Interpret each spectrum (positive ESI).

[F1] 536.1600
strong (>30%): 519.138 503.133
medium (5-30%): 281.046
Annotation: Likely siloxane background ion. A better scan would help confirm this. Elutes at 84.0 min.

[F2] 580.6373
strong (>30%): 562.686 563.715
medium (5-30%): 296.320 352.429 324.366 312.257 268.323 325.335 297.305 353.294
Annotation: Tentative composition C39H82NO+. A better scan would help confirm this. Elutes at 84.1 min.

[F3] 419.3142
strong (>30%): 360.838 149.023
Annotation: Likely formula C26H42O4 ([M+H]+, ion C26H43O4+). Some main peaks are unassigned, so the spectrum may be mixed. Elutes at 84.2 min.

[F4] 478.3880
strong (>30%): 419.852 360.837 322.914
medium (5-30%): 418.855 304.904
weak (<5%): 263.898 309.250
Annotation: Tentative composition C29H52NO4+. A better scan would help confirm this. Some main peaks are unassigned, so the spectrum may be mixed. Elutes at 84.3 min.

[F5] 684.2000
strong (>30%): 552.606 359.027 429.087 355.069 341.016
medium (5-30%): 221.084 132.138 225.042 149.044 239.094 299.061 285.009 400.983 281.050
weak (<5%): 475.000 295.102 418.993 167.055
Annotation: Likely siloxane background ion. Elutes at 84.4 min.

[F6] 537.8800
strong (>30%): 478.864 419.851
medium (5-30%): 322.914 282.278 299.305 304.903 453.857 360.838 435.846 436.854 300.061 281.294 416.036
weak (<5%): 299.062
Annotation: Likely inorganic or metal-containing ion. Elutes at 84.8 min.

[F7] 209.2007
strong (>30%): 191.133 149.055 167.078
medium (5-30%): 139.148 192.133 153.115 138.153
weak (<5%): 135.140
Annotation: Composition C13H25N2+; not identified further. A better scan would help confirm this. Some main peaks are unassigned, so the spectrum may be mixed. Elutes at 85.0 min.

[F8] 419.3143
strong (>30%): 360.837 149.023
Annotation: Likely formula C26H42O4 ([M+H]+, ion C26H43O4+). Some main peaks are unassigned, so the spectrum may be mixed. Elutes at 85.3 min.

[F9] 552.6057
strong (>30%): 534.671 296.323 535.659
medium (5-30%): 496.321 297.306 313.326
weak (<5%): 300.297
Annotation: Tentative composition C37H78NO+. A better scan would help confirm this. Elutes at 85.5 min.

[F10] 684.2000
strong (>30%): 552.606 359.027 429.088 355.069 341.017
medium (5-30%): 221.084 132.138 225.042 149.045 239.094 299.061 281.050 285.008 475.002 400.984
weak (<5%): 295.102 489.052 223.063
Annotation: Likely siloxane background ion. Elutes at 85.5 min.

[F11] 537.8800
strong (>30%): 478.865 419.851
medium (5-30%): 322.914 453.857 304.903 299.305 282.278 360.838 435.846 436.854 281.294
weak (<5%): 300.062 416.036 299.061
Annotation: Likely inorganic or metal-containing ion. Elutes at 85.9 min.

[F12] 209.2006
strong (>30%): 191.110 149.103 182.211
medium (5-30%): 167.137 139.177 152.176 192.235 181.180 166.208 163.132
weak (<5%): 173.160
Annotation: Composition C13H25N2+; not identified further. A better scan would help confirm this. Some main peaks are unassigned, so the spectrum may be mixed. Elutes at 86.1 min.

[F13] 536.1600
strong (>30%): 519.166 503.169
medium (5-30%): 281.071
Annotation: Likely siloxane background ion. A better scan would help confirm this. Elutes at 86.1 min.

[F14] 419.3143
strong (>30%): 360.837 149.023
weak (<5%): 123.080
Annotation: Likely formula C26H42O4 ([M+H]+, ion C26H43O4+). Elutes at 86.4 min.

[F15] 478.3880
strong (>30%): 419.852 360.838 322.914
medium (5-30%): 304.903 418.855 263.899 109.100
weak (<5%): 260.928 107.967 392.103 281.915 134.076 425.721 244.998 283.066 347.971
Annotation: Tentative composition C29H52NO4+. A better scan would help confirm this. Some main peaks are unassigned, so the spectrum may be mixed. Elutes at 86.5 min.

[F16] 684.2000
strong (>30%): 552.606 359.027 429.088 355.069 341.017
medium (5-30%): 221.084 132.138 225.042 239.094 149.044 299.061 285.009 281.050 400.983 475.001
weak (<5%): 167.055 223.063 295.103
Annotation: Likely siloxane background ion. Elutes at 86.6 min.

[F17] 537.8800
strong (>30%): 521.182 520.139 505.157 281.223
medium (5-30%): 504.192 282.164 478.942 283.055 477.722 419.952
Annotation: Likely inorganic or metal-containing ion. A better scan would help confirm this. Elutes at 87.0 min.

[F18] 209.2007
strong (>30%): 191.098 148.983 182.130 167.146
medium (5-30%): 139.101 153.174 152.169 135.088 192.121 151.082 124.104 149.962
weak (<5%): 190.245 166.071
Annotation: Composition C13H25N2+; not identified further. A better scan would help confirm this. Some main peaks are unassigned, so the spectrum may be mixed. Elutes at 87.2 min.

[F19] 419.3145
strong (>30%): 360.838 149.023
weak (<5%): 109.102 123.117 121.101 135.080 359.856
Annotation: Likely formula C26H42O4 ([M+H]+, ion C26H43O4+). Elutes at 87.4 min.

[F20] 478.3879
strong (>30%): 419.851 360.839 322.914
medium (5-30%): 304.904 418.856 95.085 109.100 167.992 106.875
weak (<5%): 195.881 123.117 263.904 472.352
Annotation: Tentative composition C29H52NO4+. A better scan would help confirm this. Some main peaks are unassigned, so the spectrum may be mixed. Elutes at 87.6 min.

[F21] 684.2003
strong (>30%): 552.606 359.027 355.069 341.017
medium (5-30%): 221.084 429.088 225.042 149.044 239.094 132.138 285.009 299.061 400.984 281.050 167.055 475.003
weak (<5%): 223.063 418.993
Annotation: Likely siloxane background ion. Elutes at 87.7 min.

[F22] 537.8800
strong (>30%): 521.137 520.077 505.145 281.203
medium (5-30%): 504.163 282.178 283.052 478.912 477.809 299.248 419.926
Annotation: Likely inorganic or metal-containing ion. A better scan would help confirm this. Elutes at 88.1 min.

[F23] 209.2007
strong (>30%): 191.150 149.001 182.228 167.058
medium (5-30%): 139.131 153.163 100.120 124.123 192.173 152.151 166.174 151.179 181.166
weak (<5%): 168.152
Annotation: Composition C13H25N2+; not identified further. A better scan would help confirm this. Some main peaks are unassigned, so the spectrum may be mixed. Elutes at 88.3 min.

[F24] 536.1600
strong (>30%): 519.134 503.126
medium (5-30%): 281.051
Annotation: Likely siloxane background ion. A better scan would help confirm this. Elutes at 88.3 min.

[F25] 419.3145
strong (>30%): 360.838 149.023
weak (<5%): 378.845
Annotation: Tentative composition C26H43O4+. A better scan would help confirm this. Elutes at 88.5 min.

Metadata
Sample origin: Homo sapiens
Acquired on: LTQ Orbitrap Velos
Material: primary lung fibroblasts
Treatment: mock infection (control)
Method: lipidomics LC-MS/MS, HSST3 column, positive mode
Time: 0 h
Study: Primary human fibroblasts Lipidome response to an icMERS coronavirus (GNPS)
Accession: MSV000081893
